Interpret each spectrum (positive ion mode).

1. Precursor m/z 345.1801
105.029|2 [C2H5N2O3+] 118.073|1 119.075|1 163.072|8 [C5H11N2O4+] 164.075|1 211.208|1 215.042|1 [C11H7N2O3+] 227.091|1 233.060|2 283.222|1 289.117|12 [C15H17N2O4+ loss of C4H8] 290.089|1 343.204|1 345.179|100 [precursor]
Result: C19H25N2O4+; most likely C19H24N2O4 as [M+H]+. No structure assigned. This scan alone may not settle the call. Confidence 0.73. It comes off at 4.4 min.

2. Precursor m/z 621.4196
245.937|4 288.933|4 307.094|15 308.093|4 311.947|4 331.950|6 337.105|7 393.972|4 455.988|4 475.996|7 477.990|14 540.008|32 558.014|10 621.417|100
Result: Tentative composition C30H62NaO11+. Another ion of the same compound would help confirm this. It comes off at 3.9 min.

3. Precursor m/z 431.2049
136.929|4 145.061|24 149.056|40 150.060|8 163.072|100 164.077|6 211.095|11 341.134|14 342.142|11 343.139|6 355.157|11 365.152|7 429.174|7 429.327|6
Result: Tentative composition C24H31O7+. This scan alone may not settle the call. Much of the strong signal is not assigned to this ion. It comes off at 4.1 min.

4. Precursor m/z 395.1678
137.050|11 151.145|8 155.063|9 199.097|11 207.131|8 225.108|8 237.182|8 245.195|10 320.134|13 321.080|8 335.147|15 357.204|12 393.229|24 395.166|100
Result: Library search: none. No formula scored well. Mass differences fit C2H4O2 to 335.147, C2H5NO2 to 320.134. It comes off at 4.0 min.

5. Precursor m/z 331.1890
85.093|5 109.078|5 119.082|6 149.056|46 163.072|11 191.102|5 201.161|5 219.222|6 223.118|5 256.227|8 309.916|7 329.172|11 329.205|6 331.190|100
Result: Tentative composition C20H27O4+. This scan alone may not settle the call. It comes off at 4.4 min.

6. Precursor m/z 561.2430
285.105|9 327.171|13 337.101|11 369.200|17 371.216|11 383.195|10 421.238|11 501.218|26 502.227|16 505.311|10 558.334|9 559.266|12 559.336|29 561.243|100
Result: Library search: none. No formula scored well. Mass differences fit C2H4O2 to 501.218. It comes off at 4.1 min.

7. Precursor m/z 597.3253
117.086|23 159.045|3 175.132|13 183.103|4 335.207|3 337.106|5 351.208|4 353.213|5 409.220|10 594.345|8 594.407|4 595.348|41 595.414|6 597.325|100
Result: Ion formula C29H50NaO11+; adduct and structure open. This scan alone may not settle the call. It comes off at 3.9 min.

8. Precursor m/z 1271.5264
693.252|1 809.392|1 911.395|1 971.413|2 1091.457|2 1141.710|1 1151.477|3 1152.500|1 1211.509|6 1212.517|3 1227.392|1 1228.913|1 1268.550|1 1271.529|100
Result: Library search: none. No formula scored well. Mass differences fit C2H4O2 to 1211.509, C6H12O6 to 1091.457. It comes off at 4.3 min.

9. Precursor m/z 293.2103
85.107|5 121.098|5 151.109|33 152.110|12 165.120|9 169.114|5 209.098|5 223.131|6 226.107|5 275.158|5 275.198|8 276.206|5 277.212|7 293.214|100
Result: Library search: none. No formula scored well. Mass differences fit H2O to 275.198. It comes off at 4.3 min.

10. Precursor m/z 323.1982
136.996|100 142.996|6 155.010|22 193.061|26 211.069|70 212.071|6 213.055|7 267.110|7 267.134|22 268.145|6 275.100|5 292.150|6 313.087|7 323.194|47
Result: Tentative composition C15H32O5P+. This scan alone may not settle the call. Much of the strong signal is not assigned to this ion. It comes off at 4.4 min.

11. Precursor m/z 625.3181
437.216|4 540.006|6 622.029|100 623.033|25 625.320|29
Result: Tentative composition C30H50NaO12+. Another ion of the same compound would help confirm this. Much of the strong signal is not assigned to this ion. It comes off at 4.0 min.

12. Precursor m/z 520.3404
104.103|10 163.071|4 166.055|3 184.071|50 [C5H15NO4P+] 337.276|4 338.275|4 502.324|6 [C26H49NO6P+ loss of H2O] 503.324|3 504.331|3 517.284|4 517.312|7 517.386|3 518.312|6 520.338|100 [precursor]
Result: A weak lead: LPC 18:2, C26H50NO7P, [M+H]+. Confidence 0.58. It comes off at 4.3 min.

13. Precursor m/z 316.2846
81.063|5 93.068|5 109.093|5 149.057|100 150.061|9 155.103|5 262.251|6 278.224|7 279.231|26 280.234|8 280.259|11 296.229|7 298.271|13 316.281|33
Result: Tentative composition C18H38NO3+. Much of the strong signal is not assigned to this ion. It comes off at 4.0 min.

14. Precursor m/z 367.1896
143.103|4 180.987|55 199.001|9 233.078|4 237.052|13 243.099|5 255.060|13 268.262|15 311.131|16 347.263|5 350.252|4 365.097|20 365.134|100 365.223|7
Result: Tentative composition C16H32O7P+. Much of the strong signal is not assigned to this ion. It comes off at 4.0 min.

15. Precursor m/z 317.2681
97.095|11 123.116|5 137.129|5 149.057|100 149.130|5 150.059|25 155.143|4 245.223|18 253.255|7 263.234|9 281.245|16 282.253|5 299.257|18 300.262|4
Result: Tentative composition C18H37O4+. This scan alone may not settle the call. Much of the strong signal is not assigned to this ion. It comes off at 4.3 min.

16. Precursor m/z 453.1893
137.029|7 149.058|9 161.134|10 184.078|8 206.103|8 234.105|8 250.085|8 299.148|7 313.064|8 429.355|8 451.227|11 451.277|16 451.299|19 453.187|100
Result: Tentative composition C24H30NaO7+. Another ion of the same compound would help confirm this. It comes off at 4.0 min.

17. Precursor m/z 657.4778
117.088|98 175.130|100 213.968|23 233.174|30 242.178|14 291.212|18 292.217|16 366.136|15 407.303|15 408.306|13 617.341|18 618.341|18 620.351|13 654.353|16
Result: Tentative composition C33H69O12+. Much of the strong signal is not assigned to this ion. It comes off at 4.1 min.

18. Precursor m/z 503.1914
149.058|100 [C9H9O2+] 149.096|5 [C10H13O+] 150.059|19 163.080|5 193.087|23 293.105|13 337.127|9 [C17H21O7+] 343.173|5 371.186|6 [C22H27O5+] 377.193|5 468.253|5 485.250|5 501.288|18 501.339|13
Result: C26H31O10+; most likely C26H30O10 as [M+H]+. No structure assigned. This scan alone may not settle the call. Confidence 0.90. It comes off at 4.2 min.
Chance of each structure for C26H30O10 [M+H]+: O=C(CCC(=O)OCCOCCOC(=O)c1ccccc1)OCCOCCOC(=O)c1ccccc1 (in silico) (0.18); other (0.82)

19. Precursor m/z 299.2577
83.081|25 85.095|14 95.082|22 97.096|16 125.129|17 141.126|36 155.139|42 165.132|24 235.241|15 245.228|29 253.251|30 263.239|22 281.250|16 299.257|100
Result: Ion formula C18H35O3+; adduct and structure open. It comes off at 4.2 min.

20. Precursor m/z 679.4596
335.221|3 336.221|2 337.103|6 338.104|3 341.195|3 363.118|2 365.139|14 365.230|2 366.143|3 381.134|2 [C13H26NaO11+] 676.426|2 677.341|2 677.438|3 679.461|100 [precursor]
Result: Likely PPG (11), CC(O)COC(C)COC(C)COC(C)COC(C)COC(C)COC(C)COC(C)COC(C)COC(C)COC(C)CO (C33H68O12, [M+Na]+). Another ion of the same compound would help confirm this. Confidence 0.77. It comes off at 4.1 min.

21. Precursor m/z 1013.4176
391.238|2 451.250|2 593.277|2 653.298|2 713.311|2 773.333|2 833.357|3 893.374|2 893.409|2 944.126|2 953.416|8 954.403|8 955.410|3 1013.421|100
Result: Tentative composition C46H70NaO23+. This scan alone may not settle the call. Confidence 0.72. It comes off at 4.1 min.

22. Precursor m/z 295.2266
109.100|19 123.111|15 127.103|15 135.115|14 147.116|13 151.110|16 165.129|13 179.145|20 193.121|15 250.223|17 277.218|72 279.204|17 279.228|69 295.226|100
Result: Ion formula C18H31O3+; adduct and structure open. It comes off at 4.1 min.

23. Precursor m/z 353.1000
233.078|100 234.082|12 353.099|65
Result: C18H18NaO6+; most likely C18H18O6 as [M+Na]+. No structure assigned. Confidence 0.90. It comes off at 4.3 min.
Chance of each structure for C18H18O6 [M+Na]+: O=C(OCCOCCOC(=O)c1ccccc1O)c1ccccc1 (in silico) (0.22); other (0.78)

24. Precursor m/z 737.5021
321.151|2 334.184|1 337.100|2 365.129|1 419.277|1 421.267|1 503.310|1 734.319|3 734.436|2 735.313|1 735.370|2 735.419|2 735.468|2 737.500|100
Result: Tentative composition C36H74NaO13+. Another ion of the same compound would help confirm this. It comes off at 4.3 min.

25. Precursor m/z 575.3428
171.099|29 227.128|88 [C12H19O4+] 245.134|40 [C19H17+] 261.109|64 [C15H17O4+] 337.103|80 338.111|25 369.227|100 [C20H33O6+] 387.243|88 388.243|30 399.237|33 [C21H35O7+] 415.233|38 [C21H35O8+] 539.326|51 557.332|76 [C29H49O10+ loss of H2O] 558.344|31
Result: Tentative composition C29H51O11+. It comes off at 3.9 min.

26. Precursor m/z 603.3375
171.099|11 227.126|51 [C12H19O4+] 228.131|9 245.137|8 [C12H21O5+] 365.134|12 397.222|44 [C21H33O7+] 398.226|12 415.233|100 [C21H35O8+] 416.237|22 549.313|10 567.317|32 [C30H47O10+ loss of 2 H2O] 568.315|13 585.324|44 [C30H49O11+ loss of H2O] 586.329|20
Result: Tentative composition C30H51O12+. It comes off at 4.0 min.

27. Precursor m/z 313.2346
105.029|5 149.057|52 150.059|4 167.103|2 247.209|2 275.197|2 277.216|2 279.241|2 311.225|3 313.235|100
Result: Ion formula C18H33O4+; adduct and structure open. This scan alone may not settle the call. It comes off at 4.3 min.

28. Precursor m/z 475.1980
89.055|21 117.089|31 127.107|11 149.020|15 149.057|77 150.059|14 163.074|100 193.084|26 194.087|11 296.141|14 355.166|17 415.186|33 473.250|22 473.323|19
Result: Tentative composition C25H31O9+. This scan alone may not settle the call. It comes off at 4.0 min.

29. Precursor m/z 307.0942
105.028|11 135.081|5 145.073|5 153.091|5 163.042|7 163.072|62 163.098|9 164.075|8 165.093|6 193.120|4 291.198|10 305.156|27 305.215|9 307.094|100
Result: Tentative composition C17H16NaO4+. It comes off at 4.4 min.

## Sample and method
Organism: Homo sapiens
MS platform: maXis
Sample metadata: clinical group: healthy; material: skin
Project: DrugMetabolism
